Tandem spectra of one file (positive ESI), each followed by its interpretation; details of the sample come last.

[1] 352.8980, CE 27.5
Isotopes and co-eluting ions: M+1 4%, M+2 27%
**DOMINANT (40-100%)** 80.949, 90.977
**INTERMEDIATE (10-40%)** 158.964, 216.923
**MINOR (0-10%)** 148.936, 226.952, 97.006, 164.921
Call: Likely inorganic or metal-containing ion. Retention time: 6.7 min.

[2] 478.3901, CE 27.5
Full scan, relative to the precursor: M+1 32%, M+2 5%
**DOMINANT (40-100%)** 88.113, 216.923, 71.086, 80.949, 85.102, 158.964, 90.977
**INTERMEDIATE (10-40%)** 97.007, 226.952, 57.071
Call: Ion formula probably C29H52NO4+. This scan alone may not settle the call. Some main peaks are unassigned, so the spectrum may be mixed. Retention time: 6.7 min.

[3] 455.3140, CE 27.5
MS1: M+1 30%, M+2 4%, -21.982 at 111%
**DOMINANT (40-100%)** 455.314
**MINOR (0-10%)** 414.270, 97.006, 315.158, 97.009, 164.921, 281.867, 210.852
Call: Ion formula C27H44NaO4+; adduct and structure open. This scan alone may not settle the call. Retention time: 6.7 min.

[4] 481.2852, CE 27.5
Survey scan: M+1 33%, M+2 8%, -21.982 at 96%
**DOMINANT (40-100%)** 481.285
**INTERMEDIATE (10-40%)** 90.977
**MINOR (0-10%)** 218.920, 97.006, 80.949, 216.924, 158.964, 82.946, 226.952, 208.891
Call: Ion formula probably C28H43NaO3P+. This ion alone may not settle the call. Retention time: 6.7 min.

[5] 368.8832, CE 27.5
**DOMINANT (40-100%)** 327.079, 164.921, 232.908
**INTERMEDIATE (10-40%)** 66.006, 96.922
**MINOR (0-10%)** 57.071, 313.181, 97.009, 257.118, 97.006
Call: Likely inorganic or metal-containing ion. The spectrum may be mixed. Retention time: 6.7 min.

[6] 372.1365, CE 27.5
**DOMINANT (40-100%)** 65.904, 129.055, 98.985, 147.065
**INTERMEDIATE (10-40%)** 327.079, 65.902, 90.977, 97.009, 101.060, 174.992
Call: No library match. No formula scored well. Mass differences fit C2H7N to 327.079. Small ions: 147.065 C6H11O4+, 129.055 C6H9O3+, 101.060 C5H9O2+. The spectrum may be mixed. Retention time: 6.7 min.

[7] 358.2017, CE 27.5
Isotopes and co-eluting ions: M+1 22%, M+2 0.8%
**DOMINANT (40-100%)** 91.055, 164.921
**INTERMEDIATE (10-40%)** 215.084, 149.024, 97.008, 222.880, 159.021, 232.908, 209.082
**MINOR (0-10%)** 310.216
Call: Ion formula probably C21H28NO4+. This scan alone may not settle the call. Some main peaks are unassigned, so the spectrum may be mixed. Retention time: 6.7 min.

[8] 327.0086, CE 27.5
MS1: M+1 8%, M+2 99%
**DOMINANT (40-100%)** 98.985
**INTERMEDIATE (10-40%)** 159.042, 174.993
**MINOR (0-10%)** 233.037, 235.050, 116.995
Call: Ion formula probably C9H19Cl3O4P+. Retention time: 6.7 min.

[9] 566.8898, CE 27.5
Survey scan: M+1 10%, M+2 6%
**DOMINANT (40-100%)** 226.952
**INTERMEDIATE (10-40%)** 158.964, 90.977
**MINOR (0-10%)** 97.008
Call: Likely inorganic or metal-containing ion. Retention time: 6.7 min.

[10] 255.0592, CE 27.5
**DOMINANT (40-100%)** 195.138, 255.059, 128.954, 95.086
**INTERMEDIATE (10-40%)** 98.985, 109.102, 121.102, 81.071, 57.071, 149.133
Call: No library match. No formula scored well. The spectrum may be mixed. Retention time: 6.7 min.

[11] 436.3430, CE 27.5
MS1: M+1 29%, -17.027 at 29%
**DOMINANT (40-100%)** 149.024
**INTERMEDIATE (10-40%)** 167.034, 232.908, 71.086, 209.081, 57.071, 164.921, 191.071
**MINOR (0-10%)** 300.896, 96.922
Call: Tentatively Diisononyl phthalate, CC(C)CCCCCCOC(=O)c1ccccc1C(=O)OCCCCCCC(C)C or a related isomer (C26H42O4, [M+NH4]+). Class: Benzene and substituted derivatives. Retention time: 6.8 min.
Peak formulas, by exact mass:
57.071 = C4H9+
71.086 = C5H11+
149.024 = C8H5O3+
167.034 = C8H7O4+
191.071 = C11H11O3+
209.081 = C11H13O4+
Structure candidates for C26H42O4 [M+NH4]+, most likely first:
Diisononyl phthalate, CC(C)CCCCCCOC(=O)c1ccccc1C(=O)OCCCCCCC(C)C, p=0.27
3-O-pentadecyl 1-O-propyl benzene-1,3-dicarboxylate, CCCCCCCCCCCCCCCOC(=O)c1cccc(C(=O)OCCC)c1, p=0.03
Dinonyl phthalate, CCCCCCCCCOC(=O)c1ccccc1C(=O)OCCCCCCCCC, p=0.03
Octyl decyl phthalate, CCCCCCCCCCOC(=O)c1ccccc1C(=O)OCCCCCCCC, p=0.03
none of these, p=0.64

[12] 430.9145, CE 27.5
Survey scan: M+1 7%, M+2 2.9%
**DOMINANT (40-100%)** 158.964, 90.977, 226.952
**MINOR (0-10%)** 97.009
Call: Probably not a sample metabolite as such: salt cluster ion, C6H6O12Na7+. Retention time: 6.8 min.

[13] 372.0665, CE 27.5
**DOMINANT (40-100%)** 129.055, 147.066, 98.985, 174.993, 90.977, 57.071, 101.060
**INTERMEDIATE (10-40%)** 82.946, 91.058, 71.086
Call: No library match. No formula scored well. Small ions: 147.066 C6H11O4+, 129.055 C6H9O3+, 101.060 C5H9O2+. The spectrum may be mixed. Retention time: 6.8 min.

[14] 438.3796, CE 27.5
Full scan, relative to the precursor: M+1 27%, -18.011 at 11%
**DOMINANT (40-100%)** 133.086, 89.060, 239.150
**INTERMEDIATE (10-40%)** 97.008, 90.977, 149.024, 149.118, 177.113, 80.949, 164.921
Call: Ion C23H52NO6+, likely [M+NH4]+ of C23H48O6; structure open. Class: Organooxygen compounds. Retention time: 6.8 min.
Peak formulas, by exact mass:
149.118 = C7H17O3+
239.150 = C10H23O6+
Structure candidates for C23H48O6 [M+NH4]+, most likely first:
2-[2-[2-[2-(2-tridecoxyethoxy)ethoxy]ethoxy]ethoxy]ethanol, CCCCCCCCCCCCCOCCOCCOCCOCCOCCO, p=0.30
CCCCCCCCCCCC(C)OCCOCCOCCOCCOCCO (in silico), p=0.07
none of these, p=0.63

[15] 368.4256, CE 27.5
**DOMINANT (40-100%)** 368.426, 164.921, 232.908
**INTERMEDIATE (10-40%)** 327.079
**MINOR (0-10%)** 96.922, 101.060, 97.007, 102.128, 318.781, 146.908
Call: Ion formula probably C25H54N+. Some main peaks are unassigned, so the spectrum may be mixed. The spectrum may be mixed. Retention time: 6.8 min.

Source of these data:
Source: Homo sapiens
MS platform: Thermo Q Exactive Orbitrap
Time: day 19
Strain: TERT-hWA
Method: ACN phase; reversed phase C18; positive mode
Material: Adipocyte spheroids
Treatment: adipogenic differentiation cocktail
Extract: ACN phase
Project: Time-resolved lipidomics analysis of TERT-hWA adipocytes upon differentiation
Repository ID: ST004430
